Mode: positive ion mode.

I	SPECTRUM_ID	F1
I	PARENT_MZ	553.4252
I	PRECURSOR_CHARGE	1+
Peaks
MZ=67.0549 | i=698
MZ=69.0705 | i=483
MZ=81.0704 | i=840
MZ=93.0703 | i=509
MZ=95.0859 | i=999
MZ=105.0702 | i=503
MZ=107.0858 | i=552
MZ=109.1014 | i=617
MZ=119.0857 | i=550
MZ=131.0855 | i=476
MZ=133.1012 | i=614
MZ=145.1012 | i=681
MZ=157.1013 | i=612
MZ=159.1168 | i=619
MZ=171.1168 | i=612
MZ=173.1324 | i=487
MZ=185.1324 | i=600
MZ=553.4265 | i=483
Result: By mass alone: 171.1168 C13H15+, 159.1168 C12H15+, 157.1013 C12H13+, 145.1012 C11H13+, 109.1014 C8H13+, 107.0858 C8H11+, 95.0859 C7H11+, 81.0704 C6H9+. Retention time: 5.3 min.

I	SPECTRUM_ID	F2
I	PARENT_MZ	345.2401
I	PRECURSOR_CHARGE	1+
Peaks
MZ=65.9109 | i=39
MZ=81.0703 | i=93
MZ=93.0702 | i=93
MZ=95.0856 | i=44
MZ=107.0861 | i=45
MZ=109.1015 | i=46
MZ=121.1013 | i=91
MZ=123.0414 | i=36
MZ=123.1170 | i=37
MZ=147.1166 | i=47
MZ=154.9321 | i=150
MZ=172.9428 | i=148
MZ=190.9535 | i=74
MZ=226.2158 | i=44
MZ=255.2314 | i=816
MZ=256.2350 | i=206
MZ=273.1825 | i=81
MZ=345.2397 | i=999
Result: By mass alone: 109.1015 C8H13+, 107.0861 C8H11+, 95.0856 C7H11+, 93.0702 C7H9+, 81.0703 C6H9+. Retention time: 5.4 min.

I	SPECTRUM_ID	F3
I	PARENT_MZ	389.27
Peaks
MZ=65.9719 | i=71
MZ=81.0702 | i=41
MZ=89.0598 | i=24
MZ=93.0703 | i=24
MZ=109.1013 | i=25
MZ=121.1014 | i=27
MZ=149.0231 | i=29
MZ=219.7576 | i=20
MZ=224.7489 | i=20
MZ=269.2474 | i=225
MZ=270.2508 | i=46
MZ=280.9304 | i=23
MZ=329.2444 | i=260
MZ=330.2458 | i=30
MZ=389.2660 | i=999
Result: By mass alone: 149.0231 C8H5O3+, 109.1013 C8H13+, 93.0703 C7H9+, 89.0598 C4H9O2+, 81.0702 C6H9+. Retention time: 5.5 min.

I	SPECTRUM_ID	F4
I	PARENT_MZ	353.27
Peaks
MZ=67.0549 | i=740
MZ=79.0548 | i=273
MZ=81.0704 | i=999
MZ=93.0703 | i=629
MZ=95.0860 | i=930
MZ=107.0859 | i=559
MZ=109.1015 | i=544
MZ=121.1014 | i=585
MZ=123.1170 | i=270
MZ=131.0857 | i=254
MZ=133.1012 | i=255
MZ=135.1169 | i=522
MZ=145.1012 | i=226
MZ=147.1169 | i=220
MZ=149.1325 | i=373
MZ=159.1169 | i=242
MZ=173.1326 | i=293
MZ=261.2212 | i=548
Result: By mass alone: 149.1325 C11H17+, 123.1170 C9H15+, 109.1015 C8H13+, 107.0859 C8H11+, 95.0860 C7H11+, 93.0703 C7H9+, 81.0704 C6H9+, 79.0548 C6H7+. Retention time: 5.7 min.

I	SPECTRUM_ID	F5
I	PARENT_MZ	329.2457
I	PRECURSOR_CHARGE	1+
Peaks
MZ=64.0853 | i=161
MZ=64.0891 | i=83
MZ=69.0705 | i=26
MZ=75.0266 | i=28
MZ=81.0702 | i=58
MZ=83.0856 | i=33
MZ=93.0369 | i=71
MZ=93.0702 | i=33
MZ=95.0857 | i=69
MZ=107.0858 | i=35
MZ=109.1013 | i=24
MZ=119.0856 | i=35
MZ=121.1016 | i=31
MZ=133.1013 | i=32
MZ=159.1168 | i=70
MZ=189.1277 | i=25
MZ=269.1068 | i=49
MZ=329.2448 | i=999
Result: By mass alone: 159.1168 C12H15+, 119.0856 C9H11+, 109.1013 C8H13+, 107.0858 C8H11+, 95.0857 C7H11+, 93.0702 C7H9+, 83.0856 C6H11+, 81.0702 C6H9+. Retention time: 5.8 min.

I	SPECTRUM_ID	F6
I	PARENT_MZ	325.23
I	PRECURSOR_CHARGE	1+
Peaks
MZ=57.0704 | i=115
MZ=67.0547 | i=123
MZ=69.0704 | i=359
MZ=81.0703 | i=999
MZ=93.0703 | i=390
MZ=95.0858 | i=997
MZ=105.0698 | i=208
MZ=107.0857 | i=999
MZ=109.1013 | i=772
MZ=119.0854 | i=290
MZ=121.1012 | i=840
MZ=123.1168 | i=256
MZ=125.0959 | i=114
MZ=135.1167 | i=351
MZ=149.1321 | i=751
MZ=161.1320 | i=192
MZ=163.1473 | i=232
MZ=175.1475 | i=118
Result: By mass alone: 123.1168 C9H15+, 119.0854 C9H11+, 109.1013 C8H13+, 107.0857 C8H11+, 95.0858 C7H11+, 93.0703 C7H9+, 81.0703 C6H9+, 69.0704 C5H9+. Retention time: 6.2 min.

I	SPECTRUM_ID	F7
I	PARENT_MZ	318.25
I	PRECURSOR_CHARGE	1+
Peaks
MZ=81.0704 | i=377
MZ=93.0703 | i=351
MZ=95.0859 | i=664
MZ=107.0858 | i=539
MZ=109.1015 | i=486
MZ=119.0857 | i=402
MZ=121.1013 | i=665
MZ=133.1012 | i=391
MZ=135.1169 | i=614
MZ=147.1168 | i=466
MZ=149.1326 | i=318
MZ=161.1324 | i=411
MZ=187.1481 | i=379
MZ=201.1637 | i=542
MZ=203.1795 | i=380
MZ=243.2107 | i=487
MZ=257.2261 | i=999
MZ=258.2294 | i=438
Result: By mass alone: 149.1326 C11H17+, 109.1015 C8H13+, 107.0858 C8H11+, 95.0859 C7H11+, 93.0703 C7H9+, 81.0704 C6H9+. Retention time: 6.3 min.

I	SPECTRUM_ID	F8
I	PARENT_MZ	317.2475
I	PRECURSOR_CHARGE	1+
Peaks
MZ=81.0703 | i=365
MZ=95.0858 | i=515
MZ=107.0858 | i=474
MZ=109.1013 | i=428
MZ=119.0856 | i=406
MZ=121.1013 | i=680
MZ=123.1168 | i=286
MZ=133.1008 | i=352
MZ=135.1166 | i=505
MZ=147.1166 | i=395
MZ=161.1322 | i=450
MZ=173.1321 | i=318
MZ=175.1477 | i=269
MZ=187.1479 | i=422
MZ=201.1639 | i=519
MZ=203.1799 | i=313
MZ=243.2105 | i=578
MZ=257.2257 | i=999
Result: By mass alone: 123.1168 C9H15+, 119.0856 C9H11+, 109.1013 C8H13+, 107.0858 C8H11+, 95.0858 C7H11+, 81.0703 C6H9+. Retention time: 6.3 min.

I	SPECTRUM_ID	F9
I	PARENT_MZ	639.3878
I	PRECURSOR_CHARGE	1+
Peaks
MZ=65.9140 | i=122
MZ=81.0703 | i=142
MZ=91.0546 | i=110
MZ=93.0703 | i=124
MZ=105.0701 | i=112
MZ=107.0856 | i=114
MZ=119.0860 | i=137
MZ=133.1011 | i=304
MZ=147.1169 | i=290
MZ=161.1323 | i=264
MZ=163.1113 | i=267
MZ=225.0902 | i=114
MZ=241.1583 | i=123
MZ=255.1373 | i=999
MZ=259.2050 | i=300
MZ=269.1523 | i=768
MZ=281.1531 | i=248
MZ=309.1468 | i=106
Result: By mass alone: 161.1323 C12H17+, 147.1169 C11H15+, 119.0860 C9H11+, 107.0856 C8H11+, 105.0701 C8H9+, 93.0703 C7H9+, 91.0546 C7H7+, 81.0703 C6H9+. Retention time: 6.4 min.

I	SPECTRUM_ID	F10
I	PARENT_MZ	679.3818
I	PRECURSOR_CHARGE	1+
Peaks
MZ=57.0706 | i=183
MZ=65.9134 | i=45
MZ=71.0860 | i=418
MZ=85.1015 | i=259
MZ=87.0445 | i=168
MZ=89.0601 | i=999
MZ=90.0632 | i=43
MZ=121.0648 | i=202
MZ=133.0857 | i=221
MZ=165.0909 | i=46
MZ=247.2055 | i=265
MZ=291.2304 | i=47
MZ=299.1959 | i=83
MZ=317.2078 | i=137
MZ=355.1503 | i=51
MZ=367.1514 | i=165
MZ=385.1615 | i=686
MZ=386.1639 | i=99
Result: By mass alone: 121.0648 C8H9O+, 89.0601 C4H9O2+, 87.0445 C4H7O2+, 85.1015 C6H13+, 71.0860 C5H11+. Often a marker: 89.0601 (polyethylene glycol unit); isomers are possible. Retention time: 6.4 min.

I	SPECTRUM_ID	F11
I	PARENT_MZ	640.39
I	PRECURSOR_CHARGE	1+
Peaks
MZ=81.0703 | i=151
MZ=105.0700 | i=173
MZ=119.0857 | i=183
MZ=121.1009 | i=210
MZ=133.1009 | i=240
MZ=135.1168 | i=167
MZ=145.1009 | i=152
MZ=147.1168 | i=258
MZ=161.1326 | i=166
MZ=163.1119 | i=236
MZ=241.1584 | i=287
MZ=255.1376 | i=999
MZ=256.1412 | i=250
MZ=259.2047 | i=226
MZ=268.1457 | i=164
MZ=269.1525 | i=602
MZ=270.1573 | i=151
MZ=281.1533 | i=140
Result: By mass alone: 163.1119 C11H15O+, 161.1326 C12H17+, 147.1168 C11H15+, 119.0857 C9H11+, 105.0700 C8H9+, 81.0703 C6H9+. Retention time: 6.4 min.

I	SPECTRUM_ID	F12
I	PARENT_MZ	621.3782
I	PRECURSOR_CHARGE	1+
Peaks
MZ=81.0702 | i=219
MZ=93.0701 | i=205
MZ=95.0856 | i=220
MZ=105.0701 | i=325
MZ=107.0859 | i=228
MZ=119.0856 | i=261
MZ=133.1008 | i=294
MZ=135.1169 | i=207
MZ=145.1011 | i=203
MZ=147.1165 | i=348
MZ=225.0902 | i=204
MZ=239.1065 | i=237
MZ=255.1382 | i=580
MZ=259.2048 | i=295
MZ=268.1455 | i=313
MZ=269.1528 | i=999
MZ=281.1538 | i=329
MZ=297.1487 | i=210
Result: By mass alone: 145.1011 C11H13+, 119.0856 C9H11+, 107.0859 C8H11+, 105.0701 C8H9+, 95.0856 C7H11+, 93.0701 C7H9+, 81.0702 C6H9+. Retention time: 6.4 min.

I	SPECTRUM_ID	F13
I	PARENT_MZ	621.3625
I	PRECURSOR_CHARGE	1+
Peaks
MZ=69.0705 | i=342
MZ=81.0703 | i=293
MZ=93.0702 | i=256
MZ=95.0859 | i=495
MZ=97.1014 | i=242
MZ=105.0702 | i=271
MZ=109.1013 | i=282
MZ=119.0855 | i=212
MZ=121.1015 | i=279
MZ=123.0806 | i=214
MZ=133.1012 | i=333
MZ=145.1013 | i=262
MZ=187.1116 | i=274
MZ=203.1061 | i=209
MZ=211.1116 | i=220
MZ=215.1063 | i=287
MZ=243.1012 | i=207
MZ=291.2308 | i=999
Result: By mass alone: 145.1013 C11H13+, 109.1013 C8H13+, 105.0702 C8H9+, 97.1014 C7H13+, 95.0859 C7H11+, 93.0702 C7H9+, 81.0703 C6H9+, 69.0705 C5H9+. Retention time: 6.6 min.

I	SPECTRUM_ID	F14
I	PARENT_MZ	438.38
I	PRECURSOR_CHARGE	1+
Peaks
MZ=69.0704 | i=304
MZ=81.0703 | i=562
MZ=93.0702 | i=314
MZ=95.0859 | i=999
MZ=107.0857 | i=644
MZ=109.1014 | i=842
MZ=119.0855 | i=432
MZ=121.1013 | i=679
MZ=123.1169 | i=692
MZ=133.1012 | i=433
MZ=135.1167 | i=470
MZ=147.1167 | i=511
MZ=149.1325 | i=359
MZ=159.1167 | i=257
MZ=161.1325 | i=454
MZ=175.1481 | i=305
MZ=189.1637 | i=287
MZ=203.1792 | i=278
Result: By mass alone: 161.1325 C12H17+, 147.1167 C11H15+, 123.1169 C9H15+, 119.0855 C9H11+, 109.1014 C8H13+, 107.0857 C8H11+, 95.0859 C7H11+, 81.0703 C6H9+. Retention time: 6.7 min.

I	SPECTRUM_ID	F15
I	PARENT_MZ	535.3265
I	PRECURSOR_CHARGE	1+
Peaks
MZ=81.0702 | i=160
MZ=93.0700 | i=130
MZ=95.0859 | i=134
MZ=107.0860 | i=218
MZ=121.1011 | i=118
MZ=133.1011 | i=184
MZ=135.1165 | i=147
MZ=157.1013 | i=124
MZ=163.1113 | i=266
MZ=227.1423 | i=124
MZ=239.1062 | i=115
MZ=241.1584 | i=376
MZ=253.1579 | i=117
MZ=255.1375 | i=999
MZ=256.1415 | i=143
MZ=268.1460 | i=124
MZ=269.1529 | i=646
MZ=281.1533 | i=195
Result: By mass alone: 157.1013 C12H13+, 107.0860 C8H11+, 95.0859 C7H11+, 93.0700 C7H9+, 81.0702 C6H9+. Retention time: 6.7 min.

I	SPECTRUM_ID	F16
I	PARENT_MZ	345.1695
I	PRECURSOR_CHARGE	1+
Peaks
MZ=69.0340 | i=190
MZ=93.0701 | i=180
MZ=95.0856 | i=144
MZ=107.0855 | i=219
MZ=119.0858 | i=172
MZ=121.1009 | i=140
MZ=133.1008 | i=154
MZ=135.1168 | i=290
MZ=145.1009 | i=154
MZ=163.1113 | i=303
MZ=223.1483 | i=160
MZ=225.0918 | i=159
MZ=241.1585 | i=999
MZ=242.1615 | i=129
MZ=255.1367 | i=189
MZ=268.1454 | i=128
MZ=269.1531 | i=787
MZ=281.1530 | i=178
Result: By mass alone: 119.0858 C9H11+, 107.0855 C8H11+, 95.0856 C7H11+, 93.0701 C7H9+, 69.0340 C4H5O+. Retention time: 6.7 min.

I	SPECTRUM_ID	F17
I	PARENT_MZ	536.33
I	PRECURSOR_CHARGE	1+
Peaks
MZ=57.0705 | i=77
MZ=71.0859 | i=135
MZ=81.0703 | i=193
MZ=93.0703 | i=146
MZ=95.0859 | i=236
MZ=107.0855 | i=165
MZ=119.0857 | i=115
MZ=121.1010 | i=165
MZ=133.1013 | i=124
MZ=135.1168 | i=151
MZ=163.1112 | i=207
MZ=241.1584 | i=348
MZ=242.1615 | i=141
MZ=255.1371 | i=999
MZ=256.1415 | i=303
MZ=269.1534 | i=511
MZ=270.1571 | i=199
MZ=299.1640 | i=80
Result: By mass alone: 119.0857 C9H11+, 107.0855 C8H11+, 95.0859 C7H11+, 93.0703 C7H9+, 81.0703 C6H9+, 71.0859 C5H11+. Retention time: 6.7 min.

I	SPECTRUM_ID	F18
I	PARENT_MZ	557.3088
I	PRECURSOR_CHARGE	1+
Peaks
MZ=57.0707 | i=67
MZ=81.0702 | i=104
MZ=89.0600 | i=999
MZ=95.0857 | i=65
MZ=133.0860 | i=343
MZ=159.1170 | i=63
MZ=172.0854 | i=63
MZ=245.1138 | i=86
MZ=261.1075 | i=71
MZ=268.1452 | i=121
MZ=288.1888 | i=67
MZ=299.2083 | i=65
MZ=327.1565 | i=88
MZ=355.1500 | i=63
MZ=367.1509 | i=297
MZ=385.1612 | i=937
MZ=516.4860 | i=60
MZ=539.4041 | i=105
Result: By mass alone: 159.1170 C12H15+, 95.0857 C7H11+, 89.0600 C4H9O2+, 81.0702 C6H9+. Often a marker: 89.0600 (polyethylene glycol unit); isomers are possible. Retention time: 6.7 min.

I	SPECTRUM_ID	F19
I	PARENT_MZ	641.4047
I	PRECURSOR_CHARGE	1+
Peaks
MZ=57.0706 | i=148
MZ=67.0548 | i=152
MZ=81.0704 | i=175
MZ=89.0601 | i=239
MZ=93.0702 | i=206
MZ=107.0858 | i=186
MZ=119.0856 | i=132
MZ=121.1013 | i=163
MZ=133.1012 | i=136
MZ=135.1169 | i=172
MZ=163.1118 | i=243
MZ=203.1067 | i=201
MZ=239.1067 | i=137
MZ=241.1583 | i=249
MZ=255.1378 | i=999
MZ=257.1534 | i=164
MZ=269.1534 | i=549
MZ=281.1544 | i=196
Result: By mass alone: 163.1118 C11H15O+, 119.0856 C9H11+, 107.0858 C8H11+, 93.0702 C7H9+, 89.0601 C4H9O2+, 81.0704 C6H9+, 67.0548 C5H7+. Often a marker: 89.0601 (polyethylene glycol unit); isomers are possible. Retention time: 6.7 min.

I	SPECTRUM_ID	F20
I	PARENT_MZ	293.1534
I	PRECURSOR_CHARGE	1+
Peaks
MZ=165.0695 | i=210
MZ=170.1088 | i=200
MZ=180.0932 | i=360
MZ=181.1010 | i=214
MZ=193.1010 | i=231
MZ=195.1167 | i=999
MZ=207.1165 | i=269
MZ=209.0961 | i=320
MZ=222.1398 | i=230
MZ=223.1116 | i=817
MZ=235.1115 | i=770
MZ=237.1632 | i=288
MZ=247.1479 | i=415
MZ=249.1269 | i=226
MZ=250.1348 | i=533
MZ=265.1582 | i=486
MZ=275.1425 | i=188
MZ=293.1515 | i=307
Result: Unassigned. Retention time: 6.8 min.

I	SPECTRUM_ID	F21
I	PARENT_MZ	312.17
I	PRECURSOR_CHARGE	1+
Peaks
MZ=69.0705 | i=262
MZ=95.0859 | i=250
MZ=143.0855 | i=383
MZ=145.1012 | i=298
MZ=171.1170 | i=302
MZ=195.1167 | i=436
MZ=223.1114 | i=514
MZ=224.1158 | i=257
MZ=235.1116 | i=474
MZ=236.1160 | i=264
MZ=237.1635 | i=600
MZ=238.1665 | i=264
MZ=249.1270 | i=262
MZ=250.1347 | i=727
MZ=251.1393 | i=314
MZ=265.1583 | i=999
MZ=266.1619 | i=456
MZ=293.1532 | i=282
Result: By mass alone: 171.1170 C13H15+, 145.1012 C11H13+, 143.0855 C11H11+, 95.0859 C7H11+. Retention time: 6.8 min.

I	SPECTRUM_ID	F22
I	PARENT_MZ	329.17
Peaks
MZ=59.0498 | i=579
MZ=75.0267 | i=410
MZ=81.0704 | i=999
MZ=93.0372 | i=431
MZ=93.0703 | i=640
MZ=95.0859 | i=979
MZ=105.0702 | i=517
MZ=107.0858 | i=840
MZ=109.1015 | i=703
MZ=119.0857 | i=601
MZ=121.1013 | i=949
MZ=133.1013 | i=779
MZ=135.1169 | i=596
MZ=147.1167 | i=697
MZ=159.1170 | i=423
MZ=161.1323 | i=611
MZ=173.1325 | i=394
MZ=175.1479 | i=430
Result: By mass alone: 161.1323 C12H17+, 147.1167 C11H15+, 119.0857 C9H11+, 109.1015 C8H13+, 107.0858 C8H11+, 95.0859 C7H11+, 93.0703 C7H9+, 81.0704 C6H9+. Retention time: 6.8 min.

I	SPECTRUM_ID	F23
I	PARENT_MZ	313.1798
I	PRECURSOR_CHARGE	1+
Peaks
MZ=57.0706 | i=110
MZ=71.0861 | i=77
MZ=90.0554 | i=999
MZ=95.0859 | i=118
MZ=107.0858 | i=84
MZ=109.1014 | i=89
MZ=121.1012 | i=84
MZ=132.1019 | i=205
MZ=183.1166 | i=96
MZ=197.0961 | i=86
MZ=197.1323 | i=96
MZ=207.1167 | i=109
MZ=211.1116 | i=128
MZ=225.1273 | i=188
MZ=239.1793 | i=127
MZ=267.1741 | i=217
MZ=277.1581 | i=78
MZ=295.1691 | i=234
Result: By mass alone: 132.1019 C6H14NO2+, 109.1014 C8H13+, 107.0858 C8H11+, 95.0859 C7H11+, 90.0554 C3H8NO2+, 71.0861 C5H11+. Retention time: 6.9 min.

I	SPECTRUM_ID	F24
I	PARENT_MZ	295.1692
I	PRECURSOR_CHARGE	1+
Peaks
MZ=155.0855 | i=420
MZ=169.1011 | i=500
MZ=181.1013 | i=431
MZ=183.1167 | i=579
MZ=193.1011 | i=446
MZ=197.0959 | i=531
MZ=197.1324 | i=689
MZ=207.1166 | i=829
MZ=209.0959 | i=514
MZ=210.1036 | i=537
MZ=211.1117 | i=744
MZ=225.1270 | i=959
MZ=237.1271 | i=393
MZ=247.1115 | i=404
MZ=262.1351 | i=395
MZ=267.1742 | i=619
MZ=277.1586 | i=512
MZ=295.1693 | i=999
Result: By mass alone: 169.1011 C13H13+, 155.0855 C12H11+. Retention time: 6.9 min.

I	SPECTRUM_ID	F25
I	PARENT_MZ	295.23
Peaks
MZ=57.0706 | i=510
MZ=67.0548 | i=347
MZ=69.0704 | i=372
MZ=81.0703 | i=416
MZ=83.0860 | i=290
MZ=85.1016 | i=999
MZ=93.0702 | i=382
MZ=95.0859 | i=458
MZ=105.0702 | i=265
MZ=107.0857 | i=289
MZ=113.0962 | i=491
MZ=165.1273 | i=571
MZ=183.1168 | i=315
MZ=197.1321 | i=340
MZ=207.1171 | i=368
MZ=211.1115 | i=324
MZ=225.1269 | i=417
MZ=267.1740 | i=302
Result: By mass alone: 95.0859 C7H11+, 93.0702 C7H9+, 85.1016 C6H13+, 83.0860 C6H11+, 81.0703 C6H9+, 69.0704 C5H9+, 67.0548 C5H7+. Retention time: 6.9 min.

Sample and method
Organism: Euphorbiaceae
Acquired on: Q-Exactive Plus
Study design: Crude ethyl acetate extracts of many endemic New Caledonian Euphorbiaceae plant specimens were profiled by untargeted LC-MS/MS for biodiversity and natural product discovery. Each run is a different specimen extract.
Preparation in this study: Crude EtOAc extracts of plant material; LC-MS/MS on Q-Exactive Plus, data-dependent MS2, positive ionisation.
Extract: ethyl acetate
Setting: New Caledonia
Method: Q-Exactive Plus, ddMS2, positive mode
Material: plant crude extract
Project: New Caledonian Euphorbiaceae part2
